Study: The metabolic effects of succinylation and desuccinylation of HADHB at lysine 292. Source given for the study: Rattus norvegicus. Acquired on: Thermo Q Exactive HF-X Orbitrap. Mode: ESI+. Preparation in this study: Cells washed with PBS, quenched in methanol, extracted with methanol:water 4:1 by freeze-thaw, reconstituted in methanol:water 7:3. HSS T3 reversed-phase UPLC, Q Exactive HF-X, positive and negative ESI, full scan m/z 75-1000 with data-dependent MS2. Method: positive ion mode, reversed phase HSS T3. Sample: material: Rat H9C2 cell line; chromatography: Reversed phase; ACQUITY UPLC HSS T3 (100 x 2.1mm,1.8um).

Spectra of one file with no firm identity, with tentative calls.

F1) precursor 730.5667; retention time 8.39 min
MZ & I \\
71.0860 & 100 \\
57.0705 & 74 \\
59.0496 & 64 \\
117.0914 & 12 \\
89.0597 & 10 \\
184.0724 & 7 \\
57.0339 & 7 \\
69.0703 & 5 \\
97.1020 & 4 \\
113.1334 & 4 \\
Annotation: Ion C37H80NO12+, likely [M+NH4]+ of C37H76O12; structure open. Confidence 0.83.
Annotated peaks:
117.0914 = C6H13O2+
113.1334 = C8H17+
97.1020 = C7H13+
89.0597 = C4H9O2+
71.0860 = C5H11+
69.0703 = C5H9+
59.0496 = C3H7O+
57.0705 = C4H9+
57.0339 = C3H5O+
Possible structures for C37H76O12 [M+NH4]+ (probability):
CCCCCCCCOCC(C)OCC(C)OCC(C)OCC(C)OCC(C)OCC(C)OCC(C)OCCOCCOCCOCCO (in silico), p=0.13
something else, p=0.87

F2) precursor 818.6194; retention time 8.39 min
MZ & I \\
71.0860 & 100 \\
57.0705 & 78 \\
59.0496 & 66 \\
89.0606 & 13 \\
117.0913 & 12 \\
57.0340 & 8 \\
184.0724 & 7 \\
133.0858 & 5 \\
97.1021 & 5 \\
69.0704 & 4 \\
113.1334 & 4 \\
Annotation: Small ions: 117.0913 C6H13O2+, 71.0860 C5H11+, 59.0496 C3H7O+, 57.0705 C4H9+, 57.0340 C3H5O+.

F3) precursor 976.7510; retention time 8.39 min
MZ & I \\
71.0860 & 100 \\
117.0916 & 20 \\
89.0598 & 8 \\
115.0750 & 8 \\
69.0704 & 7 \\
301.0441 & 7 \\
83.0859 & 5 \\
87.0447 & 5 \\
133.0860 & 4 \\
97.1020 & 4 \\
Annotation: Small ions: 117.0916 C6H13O2+, 89.0598 C4H9O2+, 71.0860 C5H11+, 69.0704 C5H9+.

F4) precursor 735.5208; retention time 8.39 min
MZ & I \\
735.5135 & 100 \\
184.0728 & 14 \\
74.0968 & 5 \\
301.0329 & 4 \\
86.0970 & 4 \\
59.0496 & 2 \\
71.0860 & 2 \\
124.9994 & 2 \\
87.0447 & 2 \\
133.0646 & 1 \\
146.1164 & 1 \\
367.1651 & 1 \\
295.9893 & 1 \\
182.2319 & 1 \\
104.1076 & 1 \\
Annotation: Small ions: 104.1076 C5H14NO+, 87.0447 C4H7O2+, 86.0970 C5H12N+, 74.0968 C4H12N+, 71.0860 C5H11+, 59.0496 C3H7O+.

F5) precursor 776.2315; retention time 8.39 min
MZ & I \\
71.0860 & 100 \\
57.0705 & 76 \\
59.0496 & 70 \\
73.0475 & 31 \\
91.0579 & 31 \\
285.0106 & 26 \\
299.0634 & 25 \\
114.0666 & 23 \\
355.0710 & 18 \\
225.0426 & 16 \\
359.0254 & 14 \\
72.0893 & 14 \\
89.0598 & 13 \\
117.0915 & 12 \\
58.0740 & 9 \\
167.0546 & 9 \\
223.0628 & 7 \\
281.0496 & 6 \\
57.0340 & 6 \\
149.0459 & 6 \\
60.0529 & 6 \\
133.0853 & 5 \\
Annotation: Reads as siloxane background ion. A better scan would help confirm this. Confidence 0.93.

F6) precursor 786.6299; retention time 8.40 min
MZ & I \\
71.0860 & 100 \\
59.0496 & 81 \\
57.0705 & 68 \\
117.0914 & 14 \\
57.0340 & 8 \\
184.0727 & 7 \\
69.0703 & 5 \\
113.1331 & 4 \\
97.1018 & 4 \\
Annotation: Ion C41H88NO12+, likely [M+NH4]+ of C41H84O12; structure open. Confidence 0.80.
Annotated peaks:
117.0914 = C6H13O2+
113.1331 = C8H17+
97.1018 = C7H13+
71.0860 = C5H11+
69.0703 = C5H9+
59.0496 = C3H7O+
57.0705 = C4H9+
57.0340 = C3H5O+
Possible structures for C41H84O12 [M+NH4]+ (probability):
CCCCCCCCOCC(C)OCC(C)OCC(C)OCC(C)OCC(C)OCC(C)OCC(C)OCC(C)OCC(C)OCC(C)OCC(C)O (in silico), p=0.15
something else, p=0.85

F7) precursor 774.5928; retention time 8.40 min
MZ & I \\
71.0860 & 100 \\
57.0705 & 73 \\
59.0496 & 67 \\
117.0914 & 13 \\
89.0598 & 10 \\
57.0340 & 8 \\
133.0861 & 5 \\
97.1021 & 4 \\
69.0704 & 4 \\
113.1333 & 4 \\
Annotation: Best ion formula, uncertain: C39H84NO13+. This spectrum alone may not be enough to confirm it. Confidence 0.53.
Annotated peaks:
133.0861 = C6H13O3+
117.0914 = C6H13O2+
113.1333 = C8H17+
97.1021 = C7H13+
89.0598 = C4H9O2+
71.0860 = C5H11+
69.0704 = C5H9+
59.0496 = C3H7O+
57.0705 = C4H9+
57.0340 = C3H5O+

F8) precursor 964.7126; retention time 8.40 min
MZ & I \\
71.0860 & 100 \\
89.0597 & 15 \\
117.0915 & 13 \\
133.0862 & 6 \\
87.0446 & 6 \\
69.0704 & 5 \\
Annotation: Small ions: 133.0862 C6H13O3+, 117.0915 C6H13O2+, 89.0597 C4H9O2+, 87.0446 C4H7O2+, 71.0860 C5H11+. Possible markers: 89.0597 (polyethylene glycol unit).

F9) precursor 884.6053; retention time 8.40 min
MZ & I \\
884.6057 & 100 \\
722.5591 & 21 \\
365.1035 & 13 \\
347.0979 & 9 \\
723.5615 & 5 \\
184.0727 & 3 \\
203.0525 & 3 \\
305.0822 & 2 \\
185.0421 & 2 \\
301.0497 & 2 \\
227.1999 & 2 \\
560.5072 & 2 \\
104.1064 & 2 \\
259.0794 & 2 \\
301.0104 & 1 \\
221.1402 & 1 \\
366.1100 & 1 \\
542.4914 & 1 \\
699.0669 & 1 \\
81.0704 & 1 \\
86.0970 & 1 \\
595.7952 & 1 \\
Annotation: Likely the lipid Hex2Cer 34:1;O2 (C46H87NO13, [M+Na]+). Confidence 0.88.
Annotated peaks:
884.6057 = C46H87NNaO13+ precursor
722.5591 = C42H76NO8+
347.0979 = C14H19O10+
305.0822 = C19H13O4+
259.0794 = C9H16NaO7+
227.1999 = C14H27O2+
203.0525 = C6H12NaO6+
185.0421 = C6H10NaO5+
104.1064 = C5H14NO+
86.0970 = C5H12N+
81.0704 = C6H9+

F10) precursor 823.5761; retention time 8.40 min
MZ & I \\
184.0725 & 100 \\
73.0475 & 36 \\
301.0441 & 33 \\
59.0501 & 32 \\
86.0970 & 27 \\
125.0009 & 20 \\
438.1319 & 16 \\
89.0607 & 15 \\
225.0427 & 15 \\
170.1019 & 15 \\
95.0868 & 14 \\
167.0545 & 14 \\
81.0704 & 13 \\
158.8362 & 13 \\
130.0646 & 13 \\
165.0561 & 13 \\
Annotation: Small ions: 130.0646 C9H8N+, 86.0970 C5H12N+, 81.0704 C6H9+.

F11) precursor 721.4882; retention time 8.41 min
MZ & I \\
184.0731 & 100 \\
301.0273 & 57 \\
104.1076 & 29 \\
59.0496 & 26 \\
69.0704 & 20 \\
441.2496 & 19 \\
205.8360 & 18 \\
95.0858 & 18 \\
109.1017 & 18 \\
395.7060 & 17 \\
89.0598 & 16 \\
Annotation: Small ions: 109.1017 C8H13+, 104.1076 C5H14NO+, 95.0858 C7H11+, 89.0598 C4H9O2+, 69.0704 C5H9+, 59.0496 C3H7O+. Possible markers: 104.1076 (choline), 89.0598 (polyethylene glycol unit).

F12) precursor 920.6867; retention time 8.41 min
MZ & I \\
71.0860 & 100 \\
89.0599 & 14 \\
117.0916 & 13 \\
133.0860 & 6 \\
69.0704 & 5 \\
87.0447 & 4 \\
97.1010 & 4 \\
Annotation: Small ions: 133.0860 C6H13O3+, 117.0916 C6H13O2+, 89.0599 C4H9O2+, 71.0860 C5H11+.

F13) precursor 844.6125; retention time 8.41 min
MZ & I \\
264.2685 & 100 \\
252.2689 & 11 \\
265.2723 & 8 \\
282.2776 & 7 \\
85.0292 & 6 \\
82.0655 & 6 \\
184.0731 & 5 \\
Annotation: A weak lead: Hex2Cer 34:1;O2, C46H87NO13, [M+H-H2O]+. Confidence 0.54.
Annotated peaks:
264.2685 = C18H34N+
252.2689 = C17H34N+
85.0292 = C4H5O2+
82.0655 = C5H8N+

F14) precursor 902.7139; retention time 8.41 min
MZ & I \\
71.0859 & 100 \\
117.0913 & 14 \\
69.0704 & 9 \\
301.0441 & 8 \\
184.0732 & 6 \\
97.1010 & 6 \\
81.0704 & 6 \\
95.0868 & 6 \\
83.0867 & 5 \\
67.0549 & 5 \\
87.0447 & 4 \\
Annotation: Small ions: 117.0913 C6H13O2+, 97.1010 C7H13+, 81.0704 C6H9+, 71.0859 C5H11+, 69.0704 C5H9+, 67.0549 C5H7+.

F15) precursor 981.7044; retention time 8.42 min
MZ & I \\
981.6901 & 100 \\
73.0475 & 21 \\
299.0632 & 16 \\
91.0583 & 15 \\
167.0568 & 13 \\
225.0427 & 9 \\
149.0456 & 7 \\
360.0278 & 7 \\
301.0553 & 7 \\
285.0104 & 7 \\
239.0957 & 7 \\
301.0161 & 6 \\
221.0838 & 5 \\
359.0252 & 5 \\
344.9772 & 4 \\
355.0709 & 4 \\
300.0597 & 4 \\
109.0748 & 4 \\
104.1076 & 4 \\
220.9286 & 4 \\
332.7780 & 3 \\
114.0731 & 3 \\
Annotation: Reads as siloxane background ion. Confidence 0.95.
